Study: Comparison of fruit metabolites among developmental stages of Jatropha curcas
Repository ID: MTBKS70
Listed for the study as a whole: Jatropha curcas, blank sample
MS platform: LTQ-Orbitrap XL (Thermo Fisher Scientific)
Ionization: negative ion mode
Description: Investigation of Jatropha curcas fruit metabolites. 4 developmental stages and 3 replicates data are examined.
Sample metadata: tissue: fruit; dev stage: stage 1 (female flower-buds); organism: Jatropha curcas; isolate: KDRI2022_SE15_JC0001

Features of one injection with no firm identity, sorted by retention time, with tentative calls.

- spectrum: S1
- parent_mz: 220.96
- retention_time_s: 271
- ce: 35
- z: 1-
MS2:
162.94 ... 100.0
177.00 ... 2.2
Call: The ion is C8H5Cl2O3-. What was isolated is the M+2 isotope of that ion.

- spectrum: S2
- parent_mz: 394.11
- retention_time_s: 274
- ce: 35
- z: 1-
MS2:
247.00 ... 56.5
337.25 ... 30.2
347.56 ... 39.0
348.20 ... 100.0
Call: Ion formula probably C17H20N3O6S-. Another ion of the same compound would help confirm this.

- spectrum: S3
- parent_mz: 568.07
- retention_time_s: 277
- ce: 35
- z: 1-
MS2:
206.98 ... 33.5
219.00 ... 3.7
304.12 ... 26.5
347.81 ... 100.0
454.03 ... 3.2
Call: Reads as inorganic or metal-containing ion. (p = 0.65)

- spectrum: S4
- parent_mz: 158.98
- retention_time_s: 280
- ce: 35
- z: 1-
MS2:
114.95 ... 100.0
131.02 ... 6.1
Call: Reads as inorganic or metal-containing ion. This scan alone may not settle the call. (p = 0.78)

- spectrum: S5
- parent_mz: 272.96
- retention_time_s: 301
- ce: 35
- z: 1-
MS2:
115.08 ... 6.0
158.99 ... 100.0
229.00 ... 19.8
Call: Reads as inorganic or metal-containing ion. This scan alone may not settle the call. (p = 0.78)

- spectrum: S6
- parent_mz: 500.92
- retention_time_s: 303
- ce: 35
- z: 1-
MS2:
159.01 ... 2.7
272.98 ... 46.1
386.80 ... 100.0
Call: Reads as inorganic or metal-containing ion. This scan alone may not settle the call. (p = 0.78)

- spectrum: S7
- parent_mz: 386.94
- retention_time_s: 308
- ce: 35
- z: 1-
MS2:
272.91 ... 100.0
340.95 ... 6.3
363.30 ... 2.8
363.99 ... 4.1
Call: Reads as inorganic or metal-containing ion. (p = 0.65)

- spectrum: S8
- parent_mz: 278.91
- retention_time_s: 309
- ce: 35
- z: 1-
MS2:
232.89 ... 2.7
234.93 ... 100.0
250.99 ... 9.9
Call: Reads as inorganic or metal-containing ion. (p = 0.65)

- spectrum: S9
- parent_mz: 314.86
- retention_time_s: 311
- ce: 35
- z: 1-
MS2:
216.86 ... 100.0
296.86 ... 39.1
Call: Reads as inorganic or metal-containing ion. (p = 0.80)

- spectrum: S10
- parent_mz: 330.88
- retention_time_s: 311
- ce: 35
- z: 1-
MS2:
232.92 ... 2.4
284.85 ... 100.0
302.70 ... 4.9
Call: Reads as inorganic or metal-containing ion. (p = 0.65)

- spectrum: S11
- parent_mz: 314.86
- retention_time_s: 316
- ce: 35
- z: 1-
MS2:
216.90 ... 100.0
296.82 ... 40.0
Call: Reads as inorganic or metal-containing ion. This scan alone may not settle the call. (p = 0.78)

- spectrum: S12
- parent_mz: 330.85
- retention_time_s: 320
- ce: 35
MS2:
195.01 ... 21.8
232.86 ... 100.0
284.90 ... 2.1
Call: Reads as inorganic or metal-containing ion. (p = 0.65)

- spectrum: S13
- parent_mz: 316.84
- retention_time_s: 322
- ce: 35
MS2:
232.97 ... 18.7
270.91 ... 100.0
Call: Reads as inorganic or metal-containing ion. This scan alone may not settle the call. (p = 0.78)

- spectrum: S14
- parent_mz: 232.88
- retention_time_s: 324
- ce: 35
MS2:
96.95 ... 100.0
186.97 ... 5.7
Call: Reads as inorganic or metal-containing ion. (p = 0.65)

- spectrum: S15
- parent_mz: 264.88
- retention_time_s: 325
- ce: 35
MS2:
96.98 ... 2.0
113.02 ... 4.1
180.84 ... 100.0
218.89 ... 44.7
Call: Reads as inorganic or metal-containing ion. (p = 0.65)
